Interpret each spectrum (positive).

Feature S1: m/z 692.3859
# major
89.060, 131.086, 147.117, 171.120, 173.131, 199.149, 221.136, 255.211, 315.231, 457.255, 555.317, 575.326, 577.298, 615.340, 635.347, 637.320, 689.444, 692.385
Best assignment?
Ion formula probably C33H58NO14+. This scan alone may not settle the call. Observed at 6.1 min.

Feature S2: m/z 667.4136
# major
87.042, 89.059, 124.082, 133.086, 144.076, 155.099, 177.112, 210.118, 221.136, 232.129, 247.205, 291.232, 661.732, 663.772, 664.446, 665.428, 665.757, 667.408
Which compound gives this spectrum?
Low-mass fragments fit 133.086 C6H13O3+, 89.059 C4H9O2+. Observed at 6.2 min.

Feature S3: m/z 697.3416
# minor
133.088, 171.114, 185.131 [C14H17+], 255.211 [C19H27+], 395.255 [C24H36NaO3+], 397.241 [C18H37O9+], 457.253 [C25H38NaO6+], 515.286 [C26H43O10+], 517.278 [C27H42NaO8+], 518.281, 577.303 [C31H45O10+], 578.301, 635.338 [C32H52NaO11+ loss of CH2O3], 636.338, 638.320
# major
637.319 [C31H50NaO12+ loss of C2H4O2], 695.362, 697.341 [C33H54NaO14+ (precursor)]
Best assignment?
Ion formula probably C33H54NaO14+. This scan alone may not settle the call. Observed at 6.1 min.

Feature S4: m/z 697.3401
# minor
89.058, 177.115, 199.149 [C15H19+], 255.211 [C19H27+], 256.218 [C19H28+•], 397.237, 455.281, 457.254 [C25H38NaO6+], 515.303 [C23H47O12+], 517.277 [C27H42NaO8+], 577.298, 635.340 [C32H52NaO11+ loss of CH2O3], 636.341, 638.323, 695.112
# major
637.320, 695.359, 697.342 [C33H54NaO14+ (precursor)]
Identity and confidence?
Ion formula probably C33H54NaO14+. This scan alone may not settle the call. Observed at 6.1 min.

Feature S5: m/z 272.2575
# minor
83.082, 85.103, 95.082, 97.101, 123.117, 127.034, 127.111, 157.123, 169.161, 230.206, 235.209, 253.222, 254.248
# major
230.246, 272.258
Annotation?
Ion formula C16H34NO2+; adduct and structure open. This scan alone may not settle the call. Observed at 6.0 min.

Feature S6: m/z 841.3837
# minor
197.129, 223.147 [C17H19+], 279.209, 280.219 [C21H28+•], 339.232 [C23H31O2+], 399.250, 601.296 [C31H46NaO10+], 721.341, 722.353 [C37H54O14+•], 723.354, 781.366 [C39H57O16+ loss of H5NaO2], 782.373, 783.368, 837.421, 838.402, 839.493
# major
839.401, 841.387 [C39H62NaO18+ (precursor)]
What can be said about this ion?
Ion formula probably C39H62NaO18+. This ion alone may not settle the call. Observed at 6.0 min.

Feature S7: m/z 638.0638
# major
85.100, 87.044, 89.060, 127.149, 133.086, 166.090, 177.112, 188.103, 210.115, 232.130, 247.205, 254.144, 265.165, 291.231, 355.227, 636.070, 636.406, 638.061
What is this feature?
Low-mass fragments fit 89.060 C4H9O2+, 87.044 C4H7O2+, 85.100 C6H13+. Observed at 6.1 min.

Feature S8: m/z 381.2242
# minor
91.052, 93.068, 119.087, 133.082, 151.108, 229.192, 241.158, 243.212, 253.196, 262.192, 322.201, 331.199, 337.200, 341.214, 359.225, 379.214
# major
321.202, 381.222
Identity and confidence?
Ion formula probably C19H34NaO6+. Observed at 6.1 min.

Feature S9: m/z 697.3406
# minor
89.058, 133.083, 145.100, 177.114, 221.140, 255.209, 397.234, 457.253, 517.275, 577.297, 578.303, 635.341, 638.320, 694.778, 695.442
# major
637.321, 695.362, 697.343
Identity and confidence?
Ion formula probably C33H54NaO14+. This scan alone may not settle the call. Observed at 6.1 min.

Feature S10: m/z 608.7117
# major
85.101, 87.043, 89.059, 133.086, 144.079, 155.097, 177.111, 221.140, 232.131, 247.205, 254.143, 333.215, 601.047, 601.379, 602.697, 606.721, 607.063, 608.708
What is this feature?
Low-mass fragments fit 89.059 C4H9O2+, 87.043 C4H7O2+, 85.101 C6H13+. Observed at 6.2 min.

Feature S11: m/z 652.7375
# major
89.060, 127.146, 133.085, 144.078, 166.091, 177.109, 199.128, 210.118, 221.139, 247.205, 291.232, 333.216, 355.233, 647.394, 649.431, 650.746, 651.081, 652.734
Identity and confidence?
Low-mass fragments fit 89.060 C4H9O2+. Observed at 6.1 min.

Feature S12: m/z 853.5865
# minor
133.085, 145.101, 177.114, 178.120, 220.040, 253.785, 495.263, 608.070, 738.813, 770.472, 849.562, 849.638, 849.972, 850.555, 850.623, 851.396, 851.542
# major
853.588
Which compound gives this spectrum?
Ion formula probably C42H86NaO15+. This ion alone may not settle the call. Observed at 6.1 min.

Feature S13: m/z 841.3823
# minor
131.087, 167.086 [C13H11+], 279.212, 280.214, 339.231, 481.262, 541.276 [C29H42NaO8+], 661.324, 721.340, 723.339, 759.535, 779.380 [C38H60NaO15+ loss of CH2O3], 781.366 [C39H57O16+ loss of H5NaO2], 782.364 [C37H59NaO16+•], 837.443, 839.503
# major
839.413, 841.382 [C39H62NaO18+ (precursor)]
Which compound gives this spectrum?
Ion formula probably C39H62NaO18+. This ion alone may not settle the call. Observed at 6.0 min.

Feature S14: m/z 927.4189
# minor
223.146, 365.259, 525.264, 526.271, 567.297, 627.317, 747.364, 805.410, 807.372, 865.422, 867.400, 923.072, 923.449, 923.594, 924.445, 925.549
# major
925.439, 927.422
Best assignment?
Ion formula probably C43H68NaO20+. This scan alone may not settle the call. Observed at 6.1 min.

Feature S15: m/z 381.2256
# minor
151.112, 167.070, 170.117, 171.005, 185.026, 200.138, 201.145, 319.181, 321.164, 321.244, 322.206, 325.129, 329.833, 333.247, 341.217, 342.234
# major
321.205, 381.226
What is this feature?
Ion formula probably C19H34NaO6+. This scan alone may not settle the call. Observed at 6.1 min.

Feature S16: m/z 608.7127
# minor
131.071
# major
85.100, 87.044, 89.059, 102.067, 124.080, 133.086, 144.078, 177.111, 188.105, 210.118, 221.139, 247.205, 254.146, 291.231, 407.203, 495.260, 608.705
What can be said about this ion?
Low-mass fragments fit 133.086 C6H13O3+, 131.071 C6H11O3+, 89.059 C4H9O2+, 87.044 C4H7O2+, 85.100 C6H13+. Observed at 6.2 min.

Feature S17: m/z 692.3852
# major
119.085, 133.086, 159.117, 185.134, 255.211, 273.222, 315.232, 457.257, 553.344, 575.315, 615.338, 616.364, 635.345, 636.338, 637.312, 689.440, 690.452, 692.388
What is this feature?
Ion formula probably C33H58NO14+. Observed at 6.1 min.

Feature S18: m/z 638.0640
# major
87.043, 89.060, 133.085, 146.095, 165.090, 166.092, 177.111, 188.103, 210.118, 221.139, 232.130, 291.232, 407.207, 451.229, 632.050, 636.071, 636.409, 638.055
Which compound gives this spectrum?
Low-mass fragments fit 89.060 C4H9O2+. Observed at 6.2 min.

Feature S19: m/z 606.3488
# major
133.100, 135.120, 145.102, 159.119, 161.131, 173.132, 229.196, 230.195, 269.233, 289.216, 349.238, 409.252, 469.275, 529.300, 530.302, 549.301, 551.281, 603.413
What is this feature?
Ion formula probably C29H52NO12+. This scan alone may not settle the call. Observed at 6.0 min.

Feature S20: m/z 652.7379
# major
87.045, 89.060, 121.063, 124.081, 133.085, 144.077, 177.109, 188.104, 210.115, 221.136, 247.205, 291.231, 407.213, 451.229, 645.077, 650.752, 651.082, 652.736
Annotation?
Low-mass fragments fit 89.060 C4H9O2+. Observed at 6.2 min.

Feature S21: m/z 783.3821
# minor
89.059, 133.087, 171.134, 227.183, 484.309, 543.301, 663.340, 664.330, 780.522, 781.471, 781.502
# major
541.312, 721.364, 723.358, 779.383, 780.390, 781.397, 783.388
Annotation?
Mass differences fit C2H4O2 to 723.358. Low-mass fragments fit 133.087 C6H13O3+, 89.059 C4H9O2+. Observed at 6.1 min.

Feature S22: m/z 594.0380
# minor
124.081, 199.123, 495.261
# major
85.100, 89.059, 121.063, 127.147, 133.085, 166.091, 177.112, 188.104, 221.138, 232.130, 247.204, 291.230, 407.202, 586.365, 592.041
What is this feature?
Low-mass fragments fit 127.147 C9H19+, 89.059 C4H9O2+, 85.100 C6H13+. Observed at 6.2 min.

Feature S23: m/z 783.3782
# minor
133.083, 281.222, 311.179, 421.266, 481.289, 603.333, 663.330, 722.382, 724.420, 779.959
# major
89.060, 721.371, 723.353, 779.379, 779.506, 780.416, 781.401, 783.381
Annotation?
Mass differences fit C2H4O2 to 723.353. Low-mass fragments fit 89.060 C4H9O2+. Observed at 6.1 min.

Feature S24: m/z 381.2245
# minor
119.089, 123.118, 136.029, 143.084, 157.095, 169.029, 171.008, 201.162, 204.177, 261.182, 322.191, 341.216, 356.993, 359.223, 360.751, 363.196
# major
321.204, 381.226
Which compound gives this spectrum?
Ion formula probably C19H34NaO6+. Observed at 6.1 min.

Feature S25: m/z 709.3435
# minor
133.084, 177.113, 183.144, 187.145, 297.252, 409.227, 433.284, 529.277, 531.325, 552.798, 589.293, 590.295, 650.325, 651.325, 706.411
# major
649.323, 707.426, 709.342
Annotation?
Ion formula probably C34H54NaO14+. This scan alone may not settle the call. Observed at 6.0 min.

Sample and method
Organism: Homo sapiens
Instrument: maXis impact HD
Sample: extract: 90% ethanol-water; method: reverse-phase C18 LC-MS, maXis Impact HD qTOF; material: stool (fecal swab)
Dataset: American Gut Phase 1 - Metabolomics
MassIVE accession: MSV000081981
